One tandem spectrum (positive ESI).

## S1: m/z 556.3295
peakList = [(126.0221,100,"C2H8NO3S+"),(120.0810,60,"C8H10N+"),(116.0708,53,"C5H10NO2+"),(95.0857,34,"C7H11+"),(231.1132,34),(159.1171,32,"C12H15+"),(107.0857,30,"C8H11+"),(162.0552,29,"C9H8NO2+"),(265.1551,28),(253.1954,26,"C19H25+"),(109.1014,25,"C8H13+"),(81.0702,23,"C6H9+"),(133.1015,23,"C10H13+"),(145.1013,23,"C11H13+"),(70.0656,22,"C4H8N+"),(93.0700,20,"C7H9+"),(121.1014,20),(147.1171,19,"C11H15+")]
Call: Ion C29H50NO7S+, likely [M+H]+ of C29H49NO7S; structure open. A better scan would help confirm this. Elutes at 3.6 min.

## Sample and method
Organism: Mus musculus
MS platform: Q Exactive
Material: feces
Method: C18 positive mode DDA Q Exactive
Study: Maternal Infant Mouse Antibiotics
